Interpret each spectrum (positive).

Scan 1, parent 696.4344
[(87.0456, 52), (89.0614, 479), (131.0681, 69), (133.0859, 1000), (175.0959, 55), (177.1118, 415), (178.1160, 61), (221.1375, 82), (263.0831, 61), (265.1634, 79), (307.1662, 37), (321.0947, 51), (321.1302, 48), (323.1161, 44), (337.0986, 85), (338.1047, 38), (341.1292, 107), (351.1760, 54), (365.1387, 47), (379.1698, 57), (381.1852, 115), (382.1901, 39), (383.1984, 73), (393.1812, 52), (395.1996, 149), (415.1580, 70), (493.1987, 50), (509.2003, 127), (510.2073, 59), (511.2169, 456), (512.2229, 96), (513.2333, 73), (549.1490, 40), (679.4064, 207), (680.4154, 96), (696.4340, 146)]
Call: Losses from the precursor: NH3 to 679.4064. Best ion formula, uncertain: C30H66NO16+. This scan alone may not settle the call. Eluted at 3.6 min.

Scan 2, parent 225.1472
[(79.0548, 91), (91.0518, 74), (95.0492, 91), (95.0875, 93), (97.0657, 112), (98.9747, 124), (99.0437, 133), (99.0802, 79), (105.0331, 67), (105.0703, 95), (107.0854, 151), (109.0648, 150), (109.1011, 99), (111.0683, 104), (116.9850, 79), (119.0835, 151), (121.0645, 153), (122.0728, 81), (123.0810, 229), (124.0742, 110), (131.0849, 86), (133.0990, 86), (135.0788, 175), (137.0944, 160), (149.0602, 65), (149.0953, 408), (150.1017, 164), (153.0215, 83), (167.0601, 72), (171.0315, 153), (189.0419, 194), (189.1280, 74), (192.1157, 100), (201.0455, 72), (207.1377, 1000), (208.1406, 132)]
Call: Losses from the precursor: H2O to 207.1377. Ion C13H21O3+, likely [M+H]+ of C13H20O3; structure open. This scan alone may not settle the call. Confidence 0.87. Eluted at 3.6 min.

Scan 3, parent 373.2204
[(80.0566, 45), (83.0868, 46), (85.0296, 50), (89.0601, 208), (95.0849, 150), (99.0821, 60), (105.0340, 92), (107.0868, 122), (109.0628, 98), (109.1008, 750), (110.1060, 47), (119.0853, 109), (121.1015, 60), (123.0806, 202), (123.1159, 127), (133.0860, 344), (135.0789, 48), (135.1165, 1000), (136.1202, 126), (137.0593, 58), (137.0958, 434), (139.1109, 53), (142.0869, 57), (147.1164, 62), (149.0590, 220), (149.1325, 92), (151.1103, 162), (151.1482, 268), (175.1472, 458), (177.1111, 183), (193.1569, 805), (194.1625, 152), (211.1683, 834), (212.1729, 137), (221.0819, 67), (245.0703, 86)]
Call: Losses from the precursor: C6H10O5 to 211.1683, C6H12O6 to 193.1569. Tentatively CC1=C(CCC(C)OC2OC(CO)C(O)C(O)C2O)C(C)(C)CC(=O)C1 or a related isomer (C19H32O7, [M+H]+). This scan alone may not settle the call. Confidence 0.51. Eluted at 3.6 min.
Structure candidates for C19H32O7 [M+H]+, most likely first: CC1=C(CCC(C)OC2OC(CO)C(O)C(O)C2O)C(C)(C)CC(=O)C1: 0.51; none of these: 0.49

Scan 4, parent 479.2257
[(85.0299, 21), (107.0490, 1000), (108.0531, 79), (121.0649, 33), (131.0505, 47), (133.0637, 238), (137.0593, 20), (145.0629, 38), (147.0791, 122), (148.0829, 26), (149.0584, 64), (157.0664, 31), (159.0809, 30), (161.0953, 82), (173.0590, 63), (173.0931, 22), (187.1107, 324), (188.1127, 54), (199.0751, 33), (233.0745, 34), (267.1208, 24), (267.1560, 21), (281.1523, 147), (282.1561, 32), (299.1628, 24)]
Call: Tentatively OCC1OC(OC(CCc2ccc(O)cc2)CC(O)CCc2ccc(O)cc2)C(O)C(O)C1O or a related isomer (C25H34O9, [M+H]+). Confidence 0.51. Eluted at 3.6 min.
Structure candidates for C25H34O9 [M+H]+, most likely first: OCC1OC(OC(CCc2ccc(O)cc2)CC(O)CCc2ccc(O)cc2)C(O)C(O)C1O: 0.32; OCC1OC(OC(CCc2ccc(O)cc2)C(O)CCCc2ccc(O)cc2)C(O)C(O)C1O: 0.04; none of these: 0.64

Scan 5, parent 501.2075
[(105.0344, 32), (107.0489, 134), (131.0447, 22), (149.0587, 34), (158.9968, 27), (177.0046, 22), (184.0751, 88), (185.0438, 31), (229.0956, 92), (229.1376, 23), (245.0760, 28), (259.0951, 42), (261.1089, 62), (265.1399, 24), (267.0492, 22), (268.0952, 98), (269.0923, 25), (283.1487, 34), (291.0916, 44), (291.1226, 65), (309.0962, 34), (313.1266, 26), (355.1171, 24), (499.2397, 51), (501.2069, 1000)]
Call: Formula candidates: C22H33N2O11+ (87% of fragment height). Eluted at 3.6 min.

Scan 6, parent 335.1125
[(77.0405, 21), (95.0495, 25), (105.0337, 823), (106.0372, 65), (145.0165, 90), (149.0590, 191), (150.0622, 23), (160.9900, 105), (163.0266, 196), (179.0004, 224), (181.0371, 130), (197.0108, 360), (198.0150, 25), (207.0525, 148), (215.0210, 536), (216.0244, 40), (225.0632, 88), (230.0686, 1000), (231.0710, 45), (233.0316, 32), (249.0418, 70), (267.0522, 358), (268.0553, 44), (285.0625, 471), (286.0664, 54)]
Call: Likely metal adduct ion. Confidence 0.66. Eluted at 3.7 min.

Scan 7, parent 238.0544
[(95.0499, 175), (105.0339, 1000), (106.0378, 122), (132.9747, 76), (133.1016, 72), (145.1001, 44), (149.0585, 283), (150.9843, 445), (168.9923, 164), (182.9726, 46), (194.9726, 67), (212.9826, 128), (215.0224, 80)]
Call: Small ions: 95.0499 C6H7O+. Eluted at 3.8 min.

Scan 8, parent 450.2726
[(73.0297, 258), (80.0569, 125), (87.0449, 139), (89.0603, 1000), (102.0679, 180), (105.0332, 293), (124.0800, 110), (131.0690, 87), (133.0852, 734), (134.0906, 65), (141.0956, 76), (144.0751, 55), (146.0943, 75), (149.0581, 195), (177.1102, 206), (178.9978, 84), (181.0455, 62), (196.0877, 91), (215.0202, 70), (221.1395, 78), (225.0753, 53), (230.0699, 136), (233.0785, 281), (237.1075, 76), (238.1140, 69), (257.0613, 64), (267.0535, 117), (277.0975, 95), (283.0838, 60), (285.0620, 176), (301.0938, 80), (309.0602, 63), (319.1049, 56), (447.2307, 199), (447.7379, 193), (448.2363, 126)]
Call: Small ions: 89.0603 C4H9O2+, 87.0449 C4H7O2+. Eluted at 3.8 min.

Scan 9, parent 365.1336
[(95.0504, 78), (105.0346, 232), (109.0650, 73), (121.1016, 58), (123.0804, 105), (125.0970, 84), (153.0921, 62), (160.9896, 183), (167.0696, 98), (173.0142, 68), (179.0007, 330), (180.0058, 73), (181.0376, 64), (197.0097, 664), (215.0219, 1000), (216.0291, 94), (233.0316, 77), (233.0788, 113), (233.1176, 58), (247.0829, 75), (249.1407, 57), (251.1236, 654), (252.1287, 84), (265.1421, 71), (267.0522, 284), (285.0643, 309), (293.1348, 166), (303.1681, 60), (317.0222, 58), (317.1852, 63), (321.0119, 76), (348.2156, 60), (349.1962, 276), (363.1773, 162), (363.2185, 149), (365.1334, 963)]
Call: Small ions: 125.0970 C8H13O+, 121.1016 C9H13+, 109.0650 C7H9O+. Eluted at 3.8 min.

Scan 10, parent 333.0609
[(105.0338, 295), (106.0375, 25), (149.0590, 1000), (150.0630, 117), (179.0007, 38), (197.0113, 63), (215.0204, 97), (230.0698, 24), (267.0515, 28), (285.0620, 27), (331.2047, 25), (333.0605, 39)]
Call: [M+Na]+ of C12H14N4O4S; best candidate, uncertain: Sulfadimethoxine, COc1cc(NS(=O)(=O)c2ccc(N)cc2)nc(OC)n1. Another ion of the same compound would help confirm this. Confidence 0.70. Eluted at 3.9 min.

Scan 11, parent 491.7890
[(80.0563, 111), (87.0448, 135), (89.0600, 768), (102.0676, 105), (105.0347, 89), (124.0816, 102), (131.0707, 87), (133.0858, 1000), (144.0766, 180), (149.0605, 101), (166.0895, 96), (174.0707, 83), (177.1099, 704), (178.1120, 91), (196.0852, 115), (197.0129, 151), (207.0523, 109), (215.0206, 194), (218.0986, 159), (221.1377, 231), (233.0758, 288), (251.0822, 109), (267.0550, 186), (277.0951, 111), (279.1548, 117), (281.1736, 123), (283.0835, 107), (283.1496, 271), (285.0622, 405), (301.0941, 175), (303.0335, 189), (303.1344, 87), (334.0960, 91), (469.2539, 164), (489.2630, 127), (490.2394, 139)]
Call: Small ions: 144.0766 C5H10N3O2+, 89.0600 C4H9O2+, 87.0448 C4H7O2+. Eluted at 3.9 min.

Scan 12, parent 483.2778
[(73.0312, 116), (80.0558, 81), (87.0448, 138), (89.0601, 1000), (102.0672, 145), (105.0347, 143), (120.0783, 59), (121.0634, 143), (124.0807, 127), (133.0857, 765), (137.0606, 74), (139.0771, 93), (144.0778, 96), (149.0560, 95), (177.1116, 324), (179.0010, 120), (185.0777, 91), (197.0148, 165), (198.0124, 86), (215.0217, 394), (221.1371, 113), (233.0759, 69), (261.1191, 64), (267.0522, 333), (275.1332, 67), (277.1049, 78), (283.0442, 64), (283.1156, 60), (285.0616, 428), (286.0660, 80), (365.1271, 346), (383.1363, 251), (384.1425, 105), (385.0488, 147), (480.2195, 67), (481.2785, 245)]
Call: Small ions: 137.0606 C8H9O2+, 89.0601 C4H9O2+, 87.0448 C4H7O2+. Eluted at 3.9 min.

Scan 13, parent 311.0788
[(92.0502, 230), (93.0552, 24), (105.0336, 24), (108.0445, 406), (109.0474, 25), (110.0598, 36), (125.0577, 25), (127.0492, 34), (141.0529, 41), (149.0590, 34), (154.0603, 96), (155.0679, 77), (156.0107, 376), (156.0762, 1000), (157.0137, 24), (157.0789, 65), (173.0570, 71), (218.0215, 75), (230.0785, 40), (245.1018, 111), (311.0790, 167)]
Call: Likely Sulfadimethoxine, COc1cc(NS(=O)(=O)c2ccc(N)cc2)nc(OC)n1 (C12H14N4O4S, [M+H]+). Confidence 0.79. Eluted at 3.9 min.
Structure candidates for C12H14N4O4S [M+H]+, most likely first: Sulfadimethoxine, COc1cc(NS(=O)(=O)c2ccc(N)cc2)nc(OC)n1: 0.79; sulphamoprine, COc1cc(OC)nc(NS(=O)(=O)c2ccc(N)cc2)n1: 0.09; Sulfadoxine, COc1ncnc(NS(=O)(=O)c2ccc(N)cc2)c1OC: 0.05; none of these: 0.07

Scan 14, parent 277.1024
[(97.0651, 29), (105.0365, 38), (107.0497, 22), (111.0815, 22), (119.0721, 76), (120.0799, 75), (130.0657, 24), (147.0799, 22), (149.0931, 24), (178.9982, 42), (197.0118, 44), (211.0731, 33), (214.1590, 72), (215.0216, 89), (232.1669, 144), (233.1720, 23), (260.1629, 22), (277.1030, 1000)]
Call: Small ions: 130.0657 C9H8N+, 107.0497 C7H7O+, 97.0651 C6H9O+. Eluted at 3.9 min.

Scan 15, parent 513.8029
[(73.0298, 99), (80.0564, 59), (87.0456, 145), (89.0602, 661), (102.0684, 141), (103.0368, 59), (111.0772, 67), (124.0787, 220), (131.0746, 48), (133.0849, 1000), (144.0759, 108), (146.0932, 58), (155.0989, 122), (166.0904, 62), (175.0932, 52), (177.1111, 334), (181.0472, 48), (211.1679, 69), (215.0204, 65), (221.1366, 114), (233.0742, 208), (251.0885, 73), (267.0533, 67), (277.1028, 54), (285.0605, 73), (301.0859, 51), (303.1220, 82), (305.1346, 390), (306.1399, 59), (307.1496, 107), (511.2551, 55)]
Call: Small ions: 144.0759 C5H10N3O2+, 89.0602 C4H9O2+. Eluted at 3.9 min.

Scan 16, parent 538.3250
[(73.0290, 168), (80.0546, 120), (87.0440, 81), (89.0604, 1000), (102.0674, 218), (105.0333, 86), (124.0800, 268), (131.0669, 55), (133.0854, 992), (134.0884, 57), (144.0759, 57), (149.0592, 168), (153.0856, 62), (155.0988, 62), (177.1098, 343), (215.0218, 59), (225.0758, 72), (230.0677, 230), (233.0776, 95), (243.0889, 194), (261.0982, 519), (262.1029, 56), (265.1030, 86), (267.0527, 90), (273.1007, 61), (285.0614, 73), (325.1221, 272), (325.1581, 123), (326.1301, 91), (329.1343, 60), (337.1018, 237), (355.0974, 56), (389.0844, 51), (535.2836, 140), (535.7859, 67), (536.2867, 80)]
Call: Small ions: 89.0604 C4H9O2+, 87.0440 C4H7O2+, 73.0290 C3H5O2+. Eluted at 4.0 min.

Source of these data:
Sample origin: Homo sapiens
Acquired on: maXis
Preparation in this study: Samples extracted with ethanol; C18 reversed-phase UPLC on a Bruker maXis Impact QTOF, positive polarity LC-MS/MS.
Method: C18 RP-UPLC maXis Impact positive mode
Clinical group: healthy late preterm infant
Material: oral cavity swab
Accession: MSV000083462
